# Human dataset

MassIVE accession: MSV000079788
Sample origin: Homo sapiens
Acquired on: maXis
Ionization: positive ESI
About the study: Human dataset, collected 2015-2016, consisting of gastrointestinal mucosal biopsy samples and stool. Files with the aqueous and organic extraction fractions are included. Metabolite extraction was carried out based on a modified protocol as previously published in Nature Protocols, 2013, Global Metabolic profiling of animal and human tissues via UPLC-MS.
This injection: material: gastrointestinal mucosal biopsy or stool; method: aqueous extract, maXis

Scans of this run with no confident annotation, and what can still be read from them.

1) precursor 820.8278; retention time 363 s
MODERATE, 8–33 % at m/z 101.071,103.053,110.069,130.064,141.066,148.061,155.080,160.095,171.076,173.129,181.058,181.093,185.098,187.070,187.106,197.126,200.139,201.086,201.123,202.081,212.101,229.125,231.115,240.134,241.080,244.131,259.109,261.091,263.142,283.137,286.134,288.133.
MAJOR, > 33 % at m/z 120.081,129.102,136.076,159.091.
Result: Small ions: 136.076 C8H10NO+, 101.071 C4H9N2O+. Often a marker: 136.076 (tyrosine immonium); isomers are possible. No confident formula. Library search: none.

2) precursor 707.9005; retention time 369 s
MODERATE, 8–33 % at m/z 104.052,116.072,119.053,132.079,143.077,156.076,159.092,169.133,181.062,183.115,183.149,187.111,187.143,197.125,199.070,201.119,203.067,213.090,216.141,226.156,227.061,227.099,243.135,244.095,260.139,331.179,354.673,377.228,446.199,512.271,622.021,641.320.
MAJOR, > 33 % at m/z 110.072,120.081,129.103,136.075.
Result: No confident formula. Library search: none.

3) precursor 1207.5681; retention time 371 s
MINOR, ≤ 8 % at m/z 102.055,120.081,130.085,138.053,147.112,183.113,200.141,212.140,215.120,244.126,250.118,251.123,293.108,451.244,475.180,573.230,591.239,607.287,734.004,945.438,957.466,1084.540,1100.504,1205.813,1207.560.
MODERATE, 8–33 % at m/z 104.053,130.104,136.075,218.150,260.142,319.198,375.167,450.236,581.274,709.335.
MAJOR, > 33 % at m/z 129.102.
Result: Small ions: 102.055 C4H8NO2+. No confident formula. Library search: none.

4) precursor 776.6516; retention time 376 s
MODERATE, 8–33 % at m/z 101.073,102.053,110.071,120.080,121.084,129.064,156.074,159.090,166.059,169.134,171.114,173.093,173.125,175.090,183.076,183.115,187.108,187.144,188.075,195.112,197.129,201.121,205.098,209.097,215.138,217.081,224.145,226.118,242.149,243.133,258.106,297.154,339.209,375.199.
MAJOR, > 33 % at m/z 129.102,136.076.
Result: Small ions: 169.134 C9H17N2O+, 102.053 C4H8NO2+. No confident formula. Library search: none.

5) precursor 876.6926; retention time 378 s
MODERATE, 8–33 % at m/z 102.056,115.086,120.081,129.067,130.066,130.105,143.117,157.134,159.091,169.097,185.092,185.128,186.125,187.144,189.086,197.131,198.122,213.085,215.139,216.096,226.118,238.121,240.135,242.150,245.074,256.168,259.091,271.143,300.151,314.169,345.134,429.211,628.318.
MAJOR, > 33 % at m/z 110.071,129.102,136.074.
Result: Small ions: 157.134 C8H17N2O+, 115.086 C5H11N2O+, 102.056 C4H8NO2+. No confident formula. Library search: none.

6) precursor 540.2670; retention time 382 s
MINOR, ≤ 8 % at m/z 109.070,111.078,119.086 [C9H11+],132.029 [C4H6NO4+],152.060,156.098,163.023,164.027,170.022,171.024,179.095,187.047,187.102,205.064,206.096,233.055 [C11H9N2O4+],235.194,244.123,264.107,277.017,291.066,298.050,309.092,312.823,324.089,355.796,371.419,416.768,453.099,455.306.
MODERATE, 8–33 % at m/z 162.022 [C5H8NO3S+],179.045 [C8H7N2O3+],217.155 [C10H21N2O3+],234.190,308.086 [C13H14N3O6+].
MAJOR, > 33 % at m/z 233.186 [C11H25N2O3+].
Result: Ion formula probably C26H42N3O7S+. This scan alone may not settle the call.

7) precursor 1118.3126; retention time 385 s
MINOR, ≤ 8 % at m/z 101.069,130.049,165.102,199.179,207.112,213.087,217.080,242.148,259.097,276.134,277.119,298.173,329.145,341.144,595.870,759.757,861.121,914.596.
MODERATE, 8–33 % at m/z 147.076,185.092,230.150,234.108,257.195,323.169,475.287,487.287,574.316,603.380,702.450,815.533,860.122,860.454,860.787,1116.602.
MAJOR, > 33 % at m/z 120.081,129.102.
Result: Small ions: 130.049 C5H8NO3+. No confident formula. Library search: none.

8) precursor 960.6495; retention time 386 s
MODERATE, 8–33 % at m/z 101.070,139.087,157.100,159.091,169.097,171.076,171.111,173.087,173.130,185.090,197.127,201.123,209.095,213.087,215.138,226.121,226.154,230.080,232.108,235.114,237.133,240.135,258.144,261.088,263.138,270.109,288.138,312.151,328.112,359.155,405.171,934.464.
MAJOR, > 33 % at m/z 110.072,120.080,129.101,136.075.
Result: Small ions: 139.087 C7H11N2O+, 101.070 C4H9N2O+. No confident formula. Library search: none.

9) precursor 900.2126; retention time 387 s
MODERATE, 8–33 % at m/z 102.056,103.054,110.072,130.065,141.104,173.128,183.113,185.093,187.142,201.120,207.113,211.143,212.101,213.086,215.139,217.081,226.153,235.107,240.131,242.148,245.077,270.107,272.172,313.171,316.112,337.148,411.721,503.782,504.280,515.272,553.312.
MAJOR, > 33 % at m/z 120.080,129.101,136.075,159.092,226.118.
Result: Small ions: 130.065 C9H8N+, 103.054 C8H7+, 102.056 C4H8NO2+. No confident formula. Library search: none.

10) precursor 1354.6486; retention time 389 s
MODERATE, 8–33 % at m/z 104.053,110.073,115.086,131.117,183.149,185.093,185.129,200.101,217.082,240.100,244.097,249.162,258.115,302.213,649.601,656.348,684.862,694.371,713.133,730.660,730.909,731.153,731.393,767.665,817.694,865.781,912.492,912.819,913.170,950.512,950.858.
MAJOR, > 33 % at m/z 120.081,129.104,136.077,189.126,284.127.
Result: Small ions: 115.086 C5H11N2O+. No confident formula. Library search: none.

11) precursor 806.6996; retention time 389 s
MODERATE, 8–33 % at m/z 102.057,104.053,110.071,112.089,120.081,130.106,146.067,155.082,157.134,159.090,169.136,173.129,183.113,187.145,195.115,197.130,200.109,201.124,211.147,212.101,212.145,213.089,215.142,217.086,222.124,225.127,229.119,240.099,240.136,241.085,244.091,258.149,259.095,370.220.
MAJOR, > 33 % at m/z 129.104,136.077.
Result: Small ions: 157.134 C8H17N2O+. No confident formula. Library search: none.

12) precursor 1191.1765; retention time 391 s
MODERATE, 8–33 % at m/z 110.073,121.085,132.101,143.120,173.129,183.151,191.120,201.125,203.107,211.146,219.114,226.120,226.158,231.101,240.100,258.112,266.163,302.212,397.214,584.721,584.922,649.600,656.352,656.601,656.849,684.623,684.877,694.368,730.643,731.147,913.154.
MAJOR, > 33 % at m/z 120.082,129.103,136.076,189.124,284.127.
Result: No confident formula. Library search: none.

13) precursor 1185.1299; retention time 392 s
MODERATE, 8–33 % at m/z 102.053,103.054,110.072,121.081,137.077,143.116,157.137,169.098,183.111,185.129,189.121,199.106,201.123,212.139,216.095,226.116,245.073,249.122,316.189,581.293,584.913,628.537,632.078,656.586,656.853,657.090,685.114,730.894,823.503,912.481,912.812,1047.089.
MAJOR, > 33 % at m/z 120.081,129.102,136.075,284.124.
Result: Small ions: 103.054 C8H7+, 102.053 C4H8NO2+. No confident formula. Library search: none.

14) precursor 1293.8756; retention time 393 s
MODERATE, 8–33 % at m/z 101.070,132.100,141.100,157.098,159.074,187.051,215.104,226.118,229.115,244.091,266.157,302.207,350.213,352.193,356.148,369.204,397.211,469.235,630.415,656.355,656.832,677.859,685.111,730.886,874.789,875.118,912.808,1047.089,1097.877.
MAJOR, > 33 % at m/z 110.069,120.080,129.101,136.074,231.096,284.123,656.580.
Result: Small ions: 101.070 C4H9N2O+. No confident formula. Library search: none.

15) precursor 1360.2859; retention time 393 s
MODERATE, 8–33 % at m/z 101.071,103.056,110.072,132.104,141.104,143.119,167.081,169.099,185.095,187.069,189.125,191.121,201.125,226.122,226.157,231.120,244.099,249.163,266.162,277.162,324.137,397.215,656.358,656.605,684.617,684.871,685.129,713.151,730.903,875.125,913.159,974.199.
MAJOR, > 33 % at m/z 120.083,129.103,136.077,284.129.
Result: Small ions: 101.071 C4H9N2O+. No confident formula. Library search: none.
